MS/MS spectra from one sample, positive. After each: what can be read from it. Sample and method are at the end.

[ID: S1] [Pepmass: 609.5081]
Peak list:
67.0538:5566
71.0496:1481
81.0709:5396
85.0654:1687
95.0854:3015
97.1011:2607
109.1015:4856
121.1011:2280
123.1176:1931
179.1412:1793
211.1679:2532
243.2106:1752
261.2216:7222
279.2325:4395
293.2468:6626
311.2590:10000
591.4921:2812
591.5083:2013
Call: Ion formula probably C37H69O6+.
Peaks:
  67.0538 = C5H7+
  71.0496 = C4H7O+
  85.0654 = C5H9O+
  95.0854 = C7H11+
  97.1011 = C7H13+
  109.1015 = C8H13+
  121.1011 = C9H13+
  123.1176 = C9H15+
  243.2106 = C18H27+
  261.2216 = C18H29O+
  279.2325 = C18H31O2+
  293.2468 = C19H33O2+
  311.2590 = C19H35O3+

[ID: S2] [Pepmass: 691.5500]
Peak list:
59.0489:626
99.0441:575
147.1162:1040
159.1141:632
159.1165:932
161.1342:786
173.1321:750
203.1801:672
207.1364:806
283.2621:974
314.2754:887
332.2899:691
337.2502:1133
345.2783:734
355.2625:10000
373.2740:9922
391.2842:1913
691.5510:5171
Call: Ion formula probably C42H75O7+.
Peaks:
  59.0489 = C3H7O+
  99.0441 = C5H7O2+
  147.1162 = C11H15+
  159.1165 = C12H15+
  173.1321 = C13H17+
  203.1801 = C15H23+
  345.2783 = C23H37O2+
  355.2625 = C24H35O2+
  373.2740 = C24H37O3+
  391.2842 = C24H39O4+
  691.5510 = C42H75O7+ precursor

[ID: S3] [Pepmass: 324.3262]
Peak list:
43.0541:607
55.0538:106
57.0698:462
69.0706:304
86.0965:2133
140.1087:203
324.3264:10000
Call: [M+H]+ of C21H41NO; a weak lead is 1-piperidin-1-ylhexadecan-1-one, CCCCCCCCCCCCCCCC(=O)N1CCCCC1 or something close to it. Class: Piperidines.
Possible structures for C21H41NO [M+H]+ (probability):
  1-piperidin-1-ylhexadecan-1-one, CCCCCCCCCCCCCCCC(=O)N1CCCCC1: 0.64
  other: 0.36
Peaks:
  43.0541 = C3H7+
  55.0538 = C4H7+
  57.0698 = C4H9+
  69.0706 = C5H9+
  86.0965 = C5H12N+
  324.3264 = C21H42NO+ precursor

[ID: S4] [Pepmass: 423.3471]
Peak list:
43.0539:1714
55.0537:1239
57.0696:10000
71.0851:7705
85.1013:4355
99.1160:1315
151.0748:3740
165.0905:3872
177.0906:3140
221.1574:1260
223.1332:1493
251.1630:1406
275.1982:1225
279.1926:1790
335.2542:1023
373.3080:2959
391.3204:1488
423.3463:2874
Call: Ion formula probably C26H47O4+.
Peaks:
  43.0539 = C3H7+
  55.0537 = C4H7+
  57.0696 = C4H9+
  71.0851 = C5H11+
  85.1013 = C6H13+
  99.1160 = C7H15+
  151.0748 = C9H11O2+
  165.0905 = C10H13O2+
  177.0906 = C11H13O2+
  223.1332 = C13H19O3+
  391.3204 = C25H43O3+ (loss of CH4O)
  423.3463 = C26H47O4+ precursor

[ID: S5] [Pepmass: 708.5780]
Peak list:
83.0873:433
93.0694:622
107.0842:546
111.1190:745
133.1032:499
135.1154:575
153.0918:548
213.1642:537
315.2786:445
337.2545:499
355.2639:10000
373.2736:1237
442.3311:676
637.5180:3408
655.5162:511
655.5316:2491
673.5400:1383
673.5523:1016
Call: Ion formula probably C42H78NO7+.
Peaks:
  93.0694 = C7H9+
  153.0918 = C9H13O2+
  213.1642 = C16H21+
  355.2639 = C24H35O2+
  373.2736 = C24H37O3+
  637.5180 = C42H69O4+ (loss of H9NO3)
  673.5400 = C42H73O6+ (loss of H2O + NH3)
